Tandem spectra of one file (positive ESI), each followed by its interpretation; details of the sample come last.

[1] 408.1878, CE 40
85.029	5	C4H5O2+
93.070	6	C7H9+
107.086	10	C8H11+
109.102	22	C8H13+
123.117	7	C9H15+
126.970	6
127.075	5	C7H11O2+
133.101	46	C10H13+
144.981	22
151.112	100	C10H15O+
162.992	24
169.123	25	C10H17O2+
179.107	27	C11H15O2+
181.003	5
190.987	5
197.118	5	C11H17O3+
213.055	8	C13H9O3+
222.044	6
Ion C17H30NO10+, likely [M+NH4]+ of C17H26O10; structure open. A better scan would help confirm this. Estimated probability 0.92.

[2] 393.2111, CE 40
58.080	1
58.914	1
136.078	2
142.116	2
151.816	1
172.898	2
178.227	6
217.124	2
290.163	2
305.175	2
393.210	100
Tentative composition C16H34NaO9+. Another ion of the same compound would help confirm this.

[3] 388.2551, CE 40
81.070	2
85.029	7	C4H5O2+
87.044	4	C4H7O2+
89.060	100	C4H9O2+ (*CCOCCO)
93.070	3
98.099	2
107.086	3
121.101	3
133.086	24	C6H13O3+ (*CCOCCOCCO)
135.117	4	C10H15+
144.981	3
149.133	5	C11H17+
178.225	7
199.027	2
213.055	18
244.964	2
343.203	4
345.225	2
[M+NH4]+ of C16H34O9, probably Octaethylene glycol, OCCOCCOCCOCCOCCOCCOCCOCCO. Class: Organooxygen compounds. Estimated probability 0.86.
Structure candidates for C16H34O9 [M+NH4]+, most likely first: 86% Octaethylene glycol, OCCOCCOCCOCCOCCOCCOCCOCCO | 14% none of these

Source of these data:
Study organism: Homo sapiens
Study: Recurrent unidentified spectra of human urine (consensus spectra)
